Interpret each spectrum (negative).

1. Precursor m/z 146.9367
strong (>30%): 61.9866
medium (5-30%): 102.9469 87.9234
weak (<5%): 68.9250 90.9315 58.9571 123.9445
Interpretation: Reads as inorganic or metal-containing ion. Confidence 0.80. The spectrum may be mixed. RT 7.4 min. CE 30.

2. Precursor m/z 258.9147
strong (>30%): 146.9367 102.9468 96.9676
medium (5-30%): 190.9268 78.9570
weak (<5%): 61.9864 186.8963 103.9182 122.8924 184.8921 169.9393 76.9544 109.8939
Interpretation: Reads as inorganic or metal-containing ion. Confidence 0.80. RT 7.4 min. CE 30.

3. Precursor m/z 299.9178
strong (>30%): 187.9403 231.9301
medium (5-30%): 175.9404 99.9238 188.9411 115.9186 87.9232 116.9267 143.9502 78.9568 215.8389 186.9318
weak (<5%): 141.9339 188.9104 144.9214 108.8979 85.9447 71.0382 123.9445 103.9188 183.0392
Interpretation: Reads as inorganic or metal-containing ion. Confidence 0.80. RT 7.5 min. CE 30.

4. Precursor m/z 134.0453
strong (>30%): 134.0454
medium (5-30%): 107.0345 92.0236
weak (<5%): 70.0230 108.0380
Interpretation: The ion is C4H8NO4-. A better scan would help confirm this. Confidence 0.90. RT 7.5 min. CE 30.
Fragment ions: 134.0454 = C4H8NO4- precursor; 107.0345 = C3H7O4- loss of HCN

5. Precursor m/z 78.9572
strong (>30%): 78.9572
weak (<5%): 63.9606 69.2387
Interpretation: Reads as inorganic or metal-containing ion. A better scan would help confirm this. Confidence 0.78. RT 7.5 min. CE 30.

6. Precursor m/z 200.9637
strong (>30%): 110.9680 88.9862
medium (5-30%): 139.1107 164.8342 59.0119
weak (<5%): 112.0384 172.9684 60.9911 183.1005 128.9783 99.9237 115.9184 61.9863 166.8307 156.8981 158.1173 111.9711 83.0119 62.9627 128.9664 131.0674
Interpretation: Reads as inorganic or metal-containing ion. Confidence 0.80. RT 7.5 min. CE 30.

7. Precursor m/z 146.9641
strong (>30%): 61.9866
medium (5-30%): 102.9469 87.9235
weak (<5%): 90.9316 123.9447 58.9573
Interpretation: Reads as inorganic or metal-containing ion. A better scan would help confirm this. Confidence 0.78. RT 7.5 min. CE 30.

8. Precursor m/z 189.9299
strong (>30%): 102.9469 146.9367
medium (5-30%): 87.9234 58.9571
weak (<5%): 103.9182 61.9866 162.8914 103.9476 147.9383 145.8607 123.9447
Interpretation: Reads as inorganic or metal-containing ion. Confidence 0.80. The spectrum may be mixed. RT 7.5 min. CE 30.

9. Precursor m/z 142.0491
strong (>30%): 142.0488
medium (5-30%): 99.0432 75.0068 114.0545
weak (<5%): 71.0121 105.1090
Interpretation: Neutral losses: CO to 114.0545, HNCO to 99.0432. RT 7.5 min. CE 30.

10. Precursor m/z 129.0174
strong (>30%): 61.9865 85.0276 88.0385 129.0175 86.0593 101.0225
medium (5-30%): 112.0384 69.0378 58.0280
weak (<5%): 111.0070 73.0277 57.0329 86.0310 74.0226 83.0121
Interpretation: Neutral losses: CO to 101.0225, CO2 to 85.0276. The spectrum may be mixed. RT 7.5 min. CE 30.

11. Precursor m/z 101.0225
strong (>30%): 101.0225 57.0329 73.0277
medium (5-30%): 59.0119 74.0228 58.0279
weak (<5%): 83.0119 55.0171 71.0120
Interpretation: Neutral losses: CO to 73.0277, C2H2O to 59.0119, CO2 to 57.0329. RT 7.6 min. CE 30.

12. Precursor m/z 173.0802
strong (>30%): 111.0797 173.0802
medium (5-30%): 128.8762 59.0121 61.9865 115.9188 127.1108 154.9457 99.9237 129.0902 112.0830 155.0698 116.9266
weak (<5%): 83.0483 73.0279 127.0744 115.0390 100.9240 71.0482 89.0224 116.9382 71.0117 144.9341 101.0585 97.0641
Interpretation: The ion is C8H13O4-. Some main peaks are unassigned, so the spectrum may be mixed. RT 7.6 min. CE 30.

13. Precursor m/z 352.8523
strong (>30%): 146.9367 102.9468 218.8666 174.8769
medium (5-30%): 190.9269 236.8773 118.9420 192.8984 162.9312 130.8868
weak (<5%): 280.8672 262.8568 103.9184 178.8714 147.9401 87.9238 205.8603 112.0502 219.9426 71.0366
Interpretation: Reads as inorganic or metal-containing ion. Confidence 0.80. RT 7.6 min. CE 30.

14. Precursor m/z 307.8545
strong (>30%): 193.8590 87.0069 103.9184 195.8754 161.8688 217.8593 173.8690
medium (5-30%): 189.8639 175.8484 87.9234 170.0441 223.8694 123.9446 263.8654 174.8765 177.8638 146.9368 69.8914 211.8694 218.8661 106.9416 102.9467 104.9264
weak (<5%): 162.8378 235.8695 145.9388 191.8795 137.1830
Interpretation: Reads as inorganic or metal-containing ion. Confidence 0.80. RT 7.7 min. CE 30.

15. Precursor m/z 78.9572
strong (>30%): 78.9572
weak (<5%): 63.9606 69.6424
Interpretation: Reads as inorganic or metal-containing ion. A better scan would help confirm this. Confidence 0.78. RT 7.7 min. CE 30.

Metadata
Organism: Homo sapiens
Sample: material: colorectal cancer cells; time: 72 h pyruvate deprivation; genotype: SIRT3 knockdown (shSIRT3); method: negative mode, HSS T3 reversed phase; strain: RKO; treatment: nicotinamide 10 mM for 6 h, then pyruvate deprivation
Study: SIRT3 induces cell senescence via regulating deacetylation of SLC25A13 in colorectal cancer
